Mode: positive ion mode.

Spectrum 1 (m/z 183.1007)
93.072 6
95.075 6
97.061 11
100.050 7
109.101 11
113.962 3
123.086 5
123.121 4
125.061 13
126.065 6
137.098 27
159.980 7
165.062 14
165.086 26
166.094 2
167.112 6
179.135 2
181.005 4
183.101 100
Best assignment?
Losses from the precursor: C2H2O3 to 109.101. Main product ions: 137.098 C9H13O+, 125.061 C7H9O2+. The ion is C10H15O3+. tR 1.9 min.

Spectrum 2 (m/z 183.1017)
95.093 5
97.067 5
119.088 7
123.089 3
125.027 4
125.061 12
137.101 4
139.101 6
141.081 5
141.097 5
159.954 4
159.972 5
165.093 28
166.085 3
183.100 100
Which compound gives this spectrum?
Losses from the precursor: H2O to 165.093. Main product ions: 165.093 C10H13O2+, 125.061 C7H9O2+. C10H15O3+; most likely C10H14O3 as [M+H]+. No structure assigned. tR 2.0 min.

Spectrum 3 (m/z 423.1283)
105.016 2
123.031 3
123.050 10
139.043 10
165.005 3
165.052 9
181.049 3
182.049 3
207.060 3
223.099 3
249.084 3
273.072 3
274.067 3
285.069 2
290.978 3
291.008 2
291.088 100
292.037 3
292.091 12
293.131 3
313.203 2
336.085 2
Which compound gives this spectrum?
Losses from the precursor: C5H8O4 to 291.088. [M+H]+ of C20H22O10; a weak lead is Oc1ccc(C2Oc3cc(OC4OCC(O)C(O)C4O)cc(O)c3CC2O)cc1O or something close to it. This scan alone may not settle the call. Confidence 0.54. tR 2.0 min.
Chance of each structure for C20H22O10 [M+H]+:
OCC1OC(Oc2cc(O)c3c(c2)OC(c2ccc(O)c(O)c2)C(O)C3)C(O)C1O 12%
Oc1ccc(C2Oc3cc(OC4OCC(O)C(O)C4O)cc(O)c3CC2O)cc1O 8%
OCC1OC(OC2Cc3c(O)cc(O)cc3OC2c2ccc(O)c(O)c2)C(O)C1O 6%
none of these 74%

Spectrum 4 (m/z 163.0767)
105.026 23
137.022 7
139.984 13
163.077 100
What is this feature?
Ion formula probably C10H11O2+. This scan alone may not settle the call. tR 2.1 min.

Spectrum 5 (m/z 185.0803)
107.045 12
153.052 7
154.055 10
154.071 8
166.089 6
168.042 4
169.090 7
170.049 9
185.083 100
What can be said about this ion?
Ion formula probably C9H13O4+. This scan alone may not settle the call. tR 2.1 min.

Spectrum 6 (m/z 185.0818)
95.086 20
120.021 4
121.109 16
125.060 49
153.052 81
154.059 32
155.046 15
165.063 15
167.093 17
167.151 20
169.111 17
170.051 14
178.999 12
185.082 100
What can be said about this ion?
Losses from the precursor: C2H4O2 to 125.060. Peaks explained: 125.060 C7H9O2+, 95.086 C7H11+. C9H13O4+; most likely C9H12O4 as [M+H]+. No structure assigned. tR 2.2 min.

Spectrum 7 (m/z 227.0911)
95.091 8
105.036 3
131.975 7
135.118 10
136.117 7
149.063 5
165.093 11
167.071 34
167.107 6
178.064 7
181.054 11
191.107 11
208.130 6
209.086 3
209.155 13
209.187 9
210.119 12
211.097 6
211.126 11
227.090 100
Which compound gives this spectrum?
Losses from the precursor: C2H4O2 to 167.071. Ion formula probably C11H15O5+. This scan alone may not settle the call. tR 2.2 min.

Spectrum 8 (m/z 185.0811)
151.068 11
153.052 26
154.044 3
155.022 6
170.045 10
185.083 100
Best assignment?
The ion is C9H13O4+. This scan alone may not settle the call. tR 2.3 min.

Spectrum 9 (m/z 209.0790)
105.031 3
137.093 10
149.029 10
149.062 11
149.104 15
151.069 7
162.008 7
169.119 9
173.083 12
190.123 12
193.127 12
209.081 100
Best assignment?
Ion formula probably C11H13O4+. This scan alone may not settle the call. tR 2.3 min.

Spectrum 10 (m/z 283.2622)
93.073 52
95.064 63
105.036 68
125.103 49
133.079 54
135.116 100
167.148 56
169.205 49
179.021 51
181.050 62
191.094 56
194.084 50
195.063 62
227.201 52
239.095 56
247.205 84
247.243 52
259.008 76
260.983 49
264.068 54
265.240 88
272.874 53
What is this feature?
Losses from the precursor: 2 H2O to 247.243, C4H8 to 227.201. Assigned ions: 247.243 C18H31+, 227.201 C14H27O2+, 135.116 C10H15+. Ion formula probably C18H35O2+. Much of the strong signal is not assigned to this ion. tR 2.3 min.

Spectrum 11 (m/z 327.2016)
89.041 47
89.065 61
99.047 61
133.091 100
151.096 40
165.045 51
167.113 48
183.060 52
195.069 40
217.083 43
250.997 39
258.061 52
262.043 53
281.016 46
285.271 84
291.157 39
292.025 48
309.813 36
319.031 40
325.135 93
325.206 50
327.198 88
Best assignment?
Ion formula probably C14H31O8+. This scan alone may not settle the call. Much of the strong signal is not assigned to this ion. tR 2.3 min.

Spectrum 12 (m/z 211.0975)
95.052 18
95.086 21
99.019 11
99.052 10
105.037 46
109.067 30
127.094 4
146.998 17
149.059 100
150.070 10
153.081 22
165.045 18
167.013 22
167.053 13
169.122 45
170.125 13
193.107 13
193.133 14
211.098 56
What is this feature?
The ion is C11H15O4+. This scan alone may not settle the call. Much of the strong signal is not assigned to this ion. tR 2.3 min.

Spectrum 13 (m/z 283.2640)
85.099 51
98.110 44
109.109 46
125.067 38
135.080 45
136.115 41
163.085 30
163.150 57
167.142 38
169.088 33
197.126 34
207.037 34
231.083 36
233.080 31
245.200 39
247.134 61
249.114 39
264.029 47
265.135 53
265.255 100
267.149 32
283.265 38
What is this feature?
Losses from the precursor: H2O to 265.255. Ion formula probably C18H35O2+. This scan alone may not settle the call. Much of the strong signal is not assigned to this ion. tR 2.3 min.

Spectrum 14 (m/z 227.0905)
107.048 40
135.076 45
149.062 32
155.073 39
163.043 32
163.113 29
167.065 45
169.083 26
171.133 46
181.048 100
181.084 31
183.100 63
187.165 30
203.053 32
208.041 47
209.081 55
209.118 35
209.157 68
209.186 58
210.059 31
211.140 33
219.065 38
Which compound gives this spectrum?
Losses from the precursor: H2O to 209.081, CO2 to 183.100, CH2O2 to 181.084, C2H6O to 181.048. tR 2.3 min.

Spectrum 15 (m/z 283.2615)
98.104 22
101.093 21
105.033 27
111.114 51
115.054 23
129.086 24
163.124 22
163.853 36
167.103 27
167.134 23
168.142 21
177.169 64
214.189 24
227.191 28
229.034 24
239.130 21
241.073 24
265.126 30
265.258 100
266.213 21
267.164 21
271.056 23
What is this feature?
Ion formula probably C18H35O2+. This scan alone may not settle the call. tR 2.4 min.

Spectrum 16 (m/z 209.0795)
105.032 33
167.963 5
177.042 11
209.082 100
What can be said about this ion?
Ion formula probably C11H13O4+. Confidence 0.52. tR 2.4 min.
Chance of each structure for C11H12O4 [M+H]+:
2-benzoyloxy-2-methylpropanoic acid, CC(C)(OC(=O)c1ccccc1)C(=O)O 16%
none of these 84%

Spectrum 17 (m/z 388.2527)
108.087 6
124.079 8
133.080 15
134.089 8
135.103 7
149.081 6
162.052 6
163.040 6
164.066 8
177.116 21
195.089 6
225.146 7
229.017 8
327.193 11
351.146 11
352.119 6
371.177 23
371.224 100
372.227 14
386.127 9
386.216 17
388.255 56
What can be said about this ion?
Losses from the precursor: NH3 to 371.224. The ion is C16H38NO9+. Likely class: Organooxygen compounds. This scan alone may not settle the call. Confidence 0.98. tR 2.4 min.

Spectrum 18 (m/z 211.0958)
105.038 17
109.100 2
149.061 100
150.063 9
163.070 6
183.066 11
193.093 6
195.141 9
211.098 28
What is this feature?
Losses from the precursor: C2H4 to 183.066. [M+H]+ of C11H14O4, probably 2-(2-Hydroxyethoxy)ethyl benzoate, O=C(OCCOCCO)c1ccccc1. This scan alone may not settle the call. Confidence 0.74. tR 2.4 min.
Chance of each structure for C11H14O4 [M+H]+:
2-(2-Hydroxyethoxy)ethyl benzoate, O=C(OCCOCCO)c1ccccc1 74%
none of these 26%

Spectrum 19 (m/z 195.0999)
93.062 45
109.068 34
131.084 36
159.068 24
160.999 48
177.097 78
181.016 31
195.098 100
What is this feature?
Losses from the precursor: CH2O2 + H2O to 131.084. Ion formula probably C11H15O3+. This scan alone may not settle the call. tR 2.5 min.

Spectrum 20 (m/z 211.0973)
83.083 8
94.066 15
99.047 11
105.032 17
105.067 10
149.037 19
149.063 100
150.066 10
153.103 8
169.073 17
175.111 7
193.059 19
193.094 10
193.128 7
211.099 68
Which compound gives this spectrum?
The ion is C11H15O4+. This scan alone may not settle the call. Much of the strong signal is not assigned to this ion. tR 2.5 min.

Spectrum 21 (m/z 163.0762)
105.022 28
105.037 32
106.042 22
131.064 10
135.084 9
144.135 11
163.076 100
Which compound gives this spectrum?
Ion formula probably C10H11O2+. This scan alone may not settle the call. tR 2.5 min.

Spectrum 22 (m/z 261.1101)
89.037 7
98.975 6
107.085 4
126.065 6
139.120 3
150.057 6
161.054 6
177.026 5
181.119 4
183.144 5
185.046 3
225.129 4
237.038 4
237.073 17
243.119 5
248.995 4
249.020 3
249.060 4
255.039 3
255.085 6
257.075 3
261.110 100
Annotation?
The ion is C13H18NaO4+. Another ion of the same compound would help confirm this. tR 2.6 min.

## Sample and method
Source given for the study: environmental samples
Instrument: maXis
Treatment: cadaver decomposition
Method: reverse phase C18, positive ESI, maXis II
Setting: temperate forest facility
Material: soil swab near human cadaver
Dataset: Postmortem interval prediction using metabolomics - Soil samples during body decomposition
